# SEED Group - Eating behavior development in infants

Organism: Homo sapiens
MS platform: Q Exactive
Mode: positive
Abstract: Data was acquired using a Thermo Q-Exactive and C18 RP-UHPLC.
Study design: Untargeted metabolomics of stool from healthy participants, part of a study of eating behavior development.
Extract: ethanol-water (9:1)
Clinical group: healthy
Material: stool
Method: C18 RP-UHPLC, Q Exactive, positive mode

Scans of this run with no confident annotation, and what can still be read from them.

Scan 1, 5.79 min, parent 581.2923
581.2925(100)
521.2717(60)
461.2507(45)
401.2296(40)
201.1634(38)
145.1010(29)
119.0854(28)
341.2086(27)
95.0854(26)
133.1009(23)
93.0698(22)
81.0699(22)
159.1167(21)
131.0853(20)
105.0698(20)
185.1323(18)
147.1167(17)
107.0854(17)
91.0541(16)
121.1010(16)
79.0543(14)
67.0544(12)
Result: C28H46NaO11+; most likely C28H46O11 as [M+Na]+. No structure assigned. This ion alone may not settle the call. (p = 0.76).
Peak formulas, by exact mass: 581.2925 precursor; 521.2717 C26H42NaO9+ (C2H4O2 lost); 401.2296 C22H34NaO5+; 341.2086 C20H30NaO3+; 201.1634 C15H21+; 185.1323 C14H17+; 159.1167 C12H15+; 147.1167 C11H15+; 145.1010 C11H13+; 131.0853 C10H11+; 121.1010 C9H13+; 119.0854 C9H11+; 107.0854 C8H11+; 105.0698 C8H9+; 95.0854 C7H11+; 93.0698 C7H9+; 91.0541 C7H7+; 81.0699 C6H9+; 79.0543 C6H7+; 67.0544 C5H7+

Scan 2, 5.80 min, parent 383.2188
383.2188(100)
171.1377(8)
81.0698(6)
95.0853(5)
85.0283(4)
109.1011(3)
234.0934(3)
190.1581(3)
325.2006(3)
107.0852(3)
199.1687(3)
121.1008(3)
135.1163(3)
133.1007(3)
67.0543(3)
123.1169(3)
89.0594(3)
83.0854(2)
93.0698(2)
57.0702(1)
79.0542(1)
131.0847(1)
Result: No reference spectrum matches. No confident formula. Fragments with one fitting formula: 135.1163 C10H15+, 131.0847 C10H11+, 123.1169 C9H15+, 121.1008 C9H13+, 109.1011 C8H13+, 107.0852 C8H11+, 95.0853 C7H11+, 93.0698 C7H9+, 89.0594 C4H9O2+, 85.0283 C4H5O2+, 83.0854 C6H11+, 81.0698 C6H9+, 79.0542 C6H7+, 67.0543 C5H7+, 57.0702 C4H9+.

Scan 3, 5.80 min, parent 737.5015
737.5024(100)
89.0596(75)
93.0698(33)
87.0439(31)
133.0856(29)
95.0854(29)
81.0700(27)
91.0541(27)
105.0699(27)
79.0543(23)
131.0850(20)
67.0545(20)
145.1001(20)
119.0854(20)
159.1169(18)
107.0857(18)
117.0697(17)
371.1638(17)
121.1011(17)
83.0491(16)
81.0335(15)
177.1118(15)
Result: Likely PPG (12), CC(O)COC(C)COC(C)COC(C)COC(C)COC(C)COC(C)COC(C)COC(C)COC(C)COC(C)COC(C)CO (C36H74O13, [M+Na]+). Class: Organooxygen compounds. This ion alone may not settle the call. (p = 0.76).
Peak formulas, by exact mass: 737.5024 precursor; 177.1118 C8H17O4+; 159.1169 C12H15+; 145.1001 C11H13+; 131.0850 C10H11+; 121.1011 C9H13+; 119.0854 C9H11+; 117.0697 C9H9+; 107.0857 C8H11+; 105.0699 C8H9+; 95.0854 C7H11+; 93.0698 C7H9+; 91.0541 C7H7+; 89.0596 C4H9O2+ (piece *COC(C)CO); 87.0439 C4H7O2+; 83.0491 C5H7O+; 81.0700 C6H9+; 81.0335 C5H5O+; 79.0543 C6H7+; 67.0545 C5H7+

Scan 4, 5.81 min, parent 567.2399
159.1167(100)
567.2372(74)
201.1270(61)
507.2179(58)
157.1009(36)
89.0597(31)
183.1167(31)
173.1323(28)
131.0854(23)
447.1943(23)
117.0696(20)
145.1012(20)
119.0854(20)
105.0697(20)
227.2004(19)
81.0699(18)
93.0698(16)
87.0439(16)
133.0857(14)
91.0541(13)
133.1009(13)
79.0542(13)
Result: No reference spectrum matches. Tentative formulas, best first: C23H39N2O14+ (100% of fragment height). Mass differences fit C2H4O2 to 507.2179. Fragments with one fitting formula: 173.1323 C13H17+, 159.1167 C12H15+, 157.1009 C12H13+, 145.1012 C11H13+, 131.0854 C10H11+, 119.0854 C9H11+, 117.0696 C9H9+, 105.0697 C8H9+, 93.0698 C7H9+, 91.0541 C7H7+, 89.0597 C4H9O2+, 87.0439 C4H7O2+, 81.0699 C6H9+, 79.0542 C6H7+.

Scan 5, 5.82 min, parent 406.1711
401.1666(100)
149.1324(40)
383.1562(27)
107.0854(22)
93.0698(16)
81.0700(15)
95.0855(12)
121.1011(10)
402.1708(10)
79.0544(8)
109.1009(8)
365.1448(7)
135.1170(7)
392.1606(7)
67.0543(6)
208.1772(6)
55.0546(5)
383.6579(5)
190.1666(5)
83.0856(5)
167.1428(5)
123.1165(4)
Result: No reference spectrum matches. No confident formula. Fragments with one fitting formula: 149.1324 C11H17+, 135.1170 C10H15+, 121.1011 C9H13+, 109.1009 C8H13+, 107.0854 C8H11+, 95.0855 C7H11+, 93.0698 C7H9+, 81.0700 C6H9+, 79.0544 C6H7+, 67.0543 C5H7+, 55.0546 C4H7+.

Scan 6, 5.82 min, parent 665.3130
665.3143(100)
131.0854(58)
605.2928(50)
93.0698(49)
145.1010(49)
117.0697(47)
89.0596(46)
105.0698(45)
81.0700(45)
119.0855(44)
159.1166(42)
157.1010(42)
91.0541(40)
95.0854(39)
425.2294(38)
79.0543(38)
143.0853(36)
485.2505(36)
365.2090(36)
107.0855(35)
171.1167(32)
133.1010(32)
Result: C32H50NaO13+; most likely C32H50O13 as [M+Na]+. No structure assigned. This ion alone may not settle the call. (p = 0.78).
Peak formulas, by exact mass: 665.3143 precursor; 605.2928 C30H46NaO11+ (C2H4O2 lost); 485.2505 C26H38NaO7+; 425.2294 C24H34NaO5+; 171.1167 C13H15+; 159.1166 C12H15+; 157.1010 C12H13+; 145.1010 C11H13+; 143.0853 C11H11+; 131.0854 C10H11+; 119.0855 C9H11+; 117.0697 C9H9+; 107.0855 C8H11+; 105.0698 C8H9+; 95.0854 C7H11+; 93.0698 C7H9+; 91.0541 C7H7+; 89.0596 C4H9O2+; 81.0700 C6H9+; 79.0543 C6H7+

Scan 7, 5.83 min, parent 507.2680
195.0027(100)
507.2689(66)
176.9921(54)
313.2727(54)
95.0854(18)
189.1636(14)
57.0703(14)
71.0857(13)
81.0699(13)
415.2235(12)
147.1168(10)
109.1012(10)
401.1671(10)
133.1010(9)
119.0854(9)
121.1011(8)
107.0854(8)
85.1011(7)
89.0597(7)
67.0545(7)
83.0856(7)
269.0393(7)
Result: Likely the lipid LPG 16:0 (C22H45O9P, [M+Na]+). (p = 0.84).
Peak formulas, by exact mass: 507.2689 precursor; 313.2727 C19H37O3+; 195.0027 C3H9NaO6P+; 189.1636 C14H21+; 176.9921 C3H7NaO5P+; 147.1168 C11H15+; 121.1011 C9H13+; 119.0854 C9H11+; 109.1012 C8H13+; 107.0854 C8H11+; 95.0854 C7H11+; 89.0597 C4H9O2+; 85.1011 C6H13+; 83.0856 C6H11+; 81.0699 C6H9+; 71.0857 C5H11+; 67.0545 C5H7+; 57.0703 C4H9+

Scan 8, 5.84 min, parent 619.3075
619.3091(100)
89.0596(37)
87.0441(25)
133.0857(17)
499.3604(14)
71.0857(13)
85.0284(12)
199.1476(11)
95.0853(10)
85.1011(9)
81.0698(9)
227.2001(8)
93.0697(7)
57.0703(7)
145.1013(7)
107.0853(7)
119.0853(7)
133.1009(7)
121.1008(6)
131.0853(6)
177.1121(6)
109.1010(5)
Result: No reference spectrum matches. Tentative formulas, best first: C33H47O11+ (94% of fragment height); C31H48NaO11+ (94% of fragment height). Fragments with one fitting formula: 145.1013 C11H13+, 131.0853 C10H11+, 121.1008 C9H13+, 119.0853 C9H11+, 109.1010 C8H13+, 107.0853 C8H11+, 95.0853 C7H11+, 93.0697 C7H9+, 89.0596 C4H9O2+, 87.0441 C4H7O2+, 85.1011 C6H13+, 85.0284 C4H5O2+, 81.0698 C6H9+, 71.0857 C5H11+, 57.0703 C4H9+.

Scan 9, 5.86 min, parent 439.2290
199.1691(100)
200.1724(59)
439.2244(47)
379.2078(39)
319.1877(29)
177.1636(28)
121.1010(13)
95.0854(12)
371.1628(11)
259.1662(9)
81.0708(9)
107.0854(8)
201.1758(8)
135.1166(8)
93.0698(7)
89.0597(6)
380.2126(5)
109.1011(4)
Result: Best ion formula, uncertain: C21H36NaO8+. (p = 0.63).
Peak formulas, by exact mass: 379.2078 C19H32NaO6+ (C2H4O2 lost); 319.1877 C17H28NaO4+; 259.1662 C15H24NaO2+; 199.1691 C12H23O2+; 177.1636 C13H21+; 135.1166 C10H15+; 121.1010 C9H13+; 109.1011 C8H13+; 107.0854 C8H11+; 95.0854 C7H11+; 93.0698 C7H9+; 89.0597 C4H9O2+

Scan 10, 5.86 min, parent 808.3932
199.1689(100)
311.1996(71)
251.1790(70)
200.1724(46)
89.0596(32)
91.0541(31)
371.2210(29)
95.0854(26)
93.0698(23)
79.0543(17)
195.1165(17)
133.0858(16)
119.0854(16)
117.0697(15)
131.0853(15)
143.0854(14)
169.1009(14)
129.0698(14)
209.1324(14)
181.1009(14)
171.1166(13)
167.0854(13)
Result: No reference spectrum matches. No confident formula. Fragments with one fitting formula: 171.1166 C13H15+, 169.1009 C13H13+, 143.0854 C11H11+, 131.0853 C10H11+, 129.0698 C10H9+, 119.0854 C9H11+, 117.0697 C9H9+, 95.0854 C7H11+, 93.0698 C7H9+, 91.0541 C7H7+, 89.0596 C4H9O2+, 79.0543 C6H7+.

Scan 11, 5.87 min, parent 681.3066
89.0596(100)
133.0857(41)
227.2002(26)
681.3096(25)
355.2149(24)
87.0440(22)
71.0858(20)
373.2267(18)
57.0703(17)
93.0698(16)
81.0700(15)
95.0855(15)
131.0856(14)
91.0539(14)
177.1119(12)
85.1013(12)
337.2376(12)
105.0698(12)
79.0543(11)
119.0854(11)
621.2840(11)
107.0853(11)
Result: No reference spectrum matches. Tentative formulas, best first: C29H49N2O16+ (100% of fragment height). Mass differences fit C2H4O2 to 621.2840. Fragments with one fitting formula: 131.0856 C10H11+, 119.0854 C9H11+, 107.0853 C8H11+, 105.0698 C8H9+, 95.0855 C7H11+, 93.0698 C7H9+, 91.0539 C7H7+, 89.0596 C4H9O2+, 87.0440 C4H7O2+, 85.1013 C6H13+, 81.0700 C6H9+, 79.0543 C6H7+, 71.0858 C5H11+, 57.0703 C4H9+.

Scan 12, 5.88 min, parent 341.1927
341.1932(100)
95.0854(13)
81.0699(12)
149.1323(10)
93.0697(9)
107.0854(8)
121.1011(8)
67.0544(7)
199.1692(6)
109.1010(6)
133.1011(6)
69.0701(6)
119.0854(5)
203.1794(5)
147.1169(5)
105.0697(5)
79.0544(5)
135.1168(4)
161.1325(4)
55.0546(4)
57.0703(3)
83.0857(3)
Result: Best ion formula, uncertain: C16H30NaO6+. The call may need more than this one scan. (p = 0.57).
Peak formulas, by exact mass: 341.1932 precursor; 203.1794 C15H23+; 199.1692 C12H23O2+; 161.1325 C12H17+; 149.1323 C11H17+; 147.1169 C11H15+; 135.1168 C10H15+; 121.1011 C9H13+; 119.0854 C9H11+; 109.1010 C8H13+; 107.0854 C8H11+; 105.0697 C8H9+; 95.0854 C7H11+; 93.0697 C7H9+; 83.0857 C6H11+; 81.0699 C6H9+; 79.0544 C6H7+; 69.0701 C5H9+; 67.0544 C5H7+; 57.0703 C4H9+; 55.0546 C4H7+

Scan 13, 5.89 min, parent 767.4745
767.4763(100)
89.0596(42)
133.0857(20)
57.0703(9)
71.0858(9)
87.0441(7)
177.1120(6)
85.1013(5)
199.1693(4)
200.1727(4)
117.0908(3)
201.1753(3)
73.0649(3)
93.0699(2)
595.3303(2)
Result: C36H72NaO15+; most likely C36H72O15 as [M+Na]+. No structure assigned. A better scan would help confirm this. (p = 0.75).
Peak formulas, by exact mass: 767.4763 precursor; 595.3303 C26H52NaO13+; 199.1693 C12H23O2+; 177.1120 C8H17O4+; 117.0908 C6H13O2+; 93.0699 C7H9+; 89.0596 C4H9O2+; 87.0441 C4H7O2+; 85.1013 C6H13+; 73.0649 C4H9O+; 71.0858 C5H11+; 57.0703 C4H9+
Ranked candidates for C36H72O15 [M+Na]+: 0.38 CCCCCCCCCC(=O)OCCOCCOCCOCCOCCOCCOCCOCCOCCOCCOCCOCCOCCO; 0.62 not listed

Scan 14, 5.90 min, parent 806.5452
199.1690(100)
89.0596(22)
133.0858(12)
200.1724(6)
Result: Likely CCCCCCCCCC(=O)OCCOCCOCCOCCOCCOCCOCCOCCOCCOCCOCCOCCOCCOCCO (C38H76O16, [M+NH4]+). Class: Fatty Acyls. (p = 0.73).
Peak formulas, by exact mass: 199.1690 C12H23O2+ (piece *CCOC(=O)CCCCCCCCC); 89.0596 C4H9O2+ (piece *CCOCCO)
Ranked candidates for C38H76O16 [M+NH4]+: 0.73 CCCCCCCCCC(=O)OCCOCCOCCOCCOCCOCCOCCOCCOCCOCCOCCOCCOCCOCCO; 0.27 not listed

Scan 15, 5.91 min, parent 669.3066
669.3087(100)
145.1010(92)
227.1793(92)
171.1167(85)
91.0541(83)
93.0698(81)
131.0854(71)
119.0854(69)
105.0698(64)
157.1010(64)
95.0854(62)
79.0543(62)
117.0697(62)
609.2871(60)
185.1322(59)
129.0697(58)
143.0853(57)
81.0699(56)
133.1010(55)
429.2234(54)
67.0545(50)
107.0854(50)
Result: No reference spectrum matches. Tentative formulas, best first: C28H49N2O16+ (100% of fragment height). Mass differences fit C2H4O2 to 609.2871. Fragments with one fitting formula: 171.1167 C13H15+, 157.1010 C12H13+, 145.1010 C11H13+, 143.0853 C11H11+, 131.0854 C10H11+, 129.0697 C10H9+, 119.0854 C9H11+, 117.0697 C9H9+, 107.0854 C8H11+, 105.0698 C8H9+, 95.0854 C7H11+, 93.0698 C7H9+, 91.0541 C7H7+, 81.0699 C6H9+, 79.0543 C6H7+, 67.0545 C5H7+.

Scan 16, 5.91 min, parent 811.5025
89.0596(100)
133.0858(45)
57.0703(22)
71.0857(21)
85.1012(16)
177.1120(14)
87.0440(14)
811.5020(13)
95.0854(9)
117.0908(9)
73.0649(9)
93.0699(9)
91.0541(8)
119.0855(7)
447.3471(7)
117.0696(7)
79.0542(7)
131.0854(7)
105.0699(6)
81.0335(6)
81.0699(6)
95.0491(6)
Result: [M+Na]+ of C38H76O16; best candidate, uncertain: CCCCCCCCCC(=O)OCCOCCOCCOCCOCCOCCOCCOCCOCCOCCOCCOCCOCCOCCO. Class: Fatty Acyls. This ion alone may not settle the call. (p = 0.68).
Peak formulas, by exact mass: 811.5020 precursor; 177.1120 C8H17O4+; 131.0854 C10H11+; 119.0855 C9H11+; 117.0908 C6H13O2+; 117.0696 C9H9+; 105.0699 C8H9+; 95.0854 C7H11+; 95.0491 C6H7O+; 93.0699 C7H9+; 91.0541 C7H7+; 89.0596 C4H9O2+; 87.0440 C4H7O2+; 85.1012 C6H13+; 81.0699 C6H9+; 81.0335 C5H5O+; 79.0542 C6H7+; 73.0649 C4H9O+; 71.0857 C5H11+; 57.0703 C4H9+

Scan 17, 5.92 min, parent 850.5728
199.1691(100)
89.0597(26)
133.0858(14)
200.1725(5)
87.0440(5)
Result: [M+NH4]+ of C40H80O17; best candidate, uncertain: CCCCCCCCCC(=O)OCCOCCOCCOCCOCCOCCOCCOCCOCCOCCOCCOCCOCCOCCOCCO. Class: Fatty Acyls. (p = 0.67).
Peak formulas, by exact mass: 199.1691 C12H23O2+; 89.0597 C4H9O2+; 87.0440 C4H7O2+
Ranked candidates for C40H80O17 [M+NH4]+: 0.67 CCCCCCCCCC(=O)OCCOCCOCCOCCOCCOCCOCCOCCOCCOCCOCCOCCOCCOCCOCCO; 0.33 not listed

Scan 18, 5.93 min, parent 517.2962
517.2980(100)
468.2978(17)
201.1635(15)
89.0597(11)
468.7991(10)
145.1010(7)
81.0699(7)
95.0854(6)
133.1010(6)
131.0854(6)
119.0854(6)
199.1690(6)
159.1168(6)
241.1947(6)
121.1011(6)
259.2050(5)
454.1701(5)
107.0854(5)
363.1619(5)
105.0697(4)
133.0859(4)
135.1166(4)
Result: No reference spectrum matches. No confident formula. Fragments with one fitting formula: 159.1168 C12H15+, 145.1010 C11H13+, 135.1166 C10H15+, 131.0854 C10H11+, 121.1011 C9H13+, 119.0854 C9H11+, 107.0854 C8H11+, 105.0697 C8H9+, 95.0854 C7H11+, 89.0597 C4H9O2+, 81.0699 C6H9+.

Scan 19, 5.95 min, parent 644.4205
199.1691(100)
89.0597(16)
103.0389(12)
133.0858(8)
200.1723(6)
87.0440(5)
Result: Likely CCCCCCCCCC(=O)OCCOCCOCCOCCOCCOCCOCCOCCOCCOCC(=O)O (C30H58O13, [M+NH4]+). Class: Carboxylic acids and derivatives. (p = 0.79).
Peak formulas, by exact mass: 199.1691 C12H23O2+ (piece *CCOC(=O)CCCCCCCCC); 103.0389 C4H7O3+ (piece *CCOCC(=O)O); 89.0597 C4H9O2+; 87.0440 C4H7O2+
Ranked candidates for C30H58O13 [M+NH4]+: 0.79 CCCCCCCCCC(=O)OCCOCCOCCOCCOCCOCCOCCOCCOCCOCC(=O)O; 0.21 not listed

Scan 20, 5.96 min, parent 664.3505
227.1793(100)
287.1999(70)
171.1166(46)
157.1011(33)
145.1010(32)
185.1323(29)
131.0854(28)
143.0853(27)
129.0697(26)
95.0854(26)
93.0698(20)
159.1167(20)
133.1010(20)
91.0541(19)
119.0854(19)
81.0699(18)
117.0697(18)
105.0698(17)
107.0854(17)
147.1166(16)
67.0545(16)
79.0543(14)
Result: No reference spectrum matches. Tentative formulas, best first: C31H54NO14+ (100% of fragment height). Fragments with one fitting formula: 171.1166 C13H15+, 159.1167 C12H15+, 157.1011 C12H13+, 147.1166 C11H15+, 145.1010 C11H13+, 143.0853 C11H11+, 131.0854 C10H11+, 129.0697 C10H9+, 119.0854 C9H11+, 117.0697 C9H9+, 107.0854 C8H11+, 105.0698 C8H9+, 95.0854 C7H11+, 93.0698 C7H9+, 91.0541 C7H7+, 81.0699 C6H9+, 79.0543 C6H7+, 67.0545 C5H7+.

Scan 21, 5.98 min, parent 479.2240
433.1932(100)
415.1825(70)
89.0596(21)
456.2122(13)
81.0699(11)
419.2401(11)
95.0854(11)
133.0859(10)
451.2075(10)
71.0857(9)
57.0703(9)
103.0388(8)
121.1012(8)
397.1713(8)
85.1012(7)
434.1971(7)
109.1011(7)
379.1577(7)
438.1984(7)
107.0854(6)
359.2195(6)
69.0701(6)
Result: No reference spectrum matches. No confident formula. Fragments with one fitting formula: 121.1012 C9H13+, 109.1011 C8H13+, 107.0854 C8H11+, 103.0388 C4H7O3+, 95.0854 C7H11+, 89.0596 C4H9O2+, 85.1012 C6H13+, 81.0699 C6H9+, 71.0857 C5H11+, 69.0701 C5H9+, 57.0703 C4H9+.

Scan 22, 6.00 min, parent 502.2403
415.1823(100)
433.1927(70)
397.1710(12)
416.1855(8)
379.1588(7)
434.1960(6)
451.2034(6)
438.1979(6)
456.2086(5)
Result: Best ion formula, uncertain: C22H41KNO9+. This ion alone may not settle the call. Much of the strong signal is not assigned to this ion.
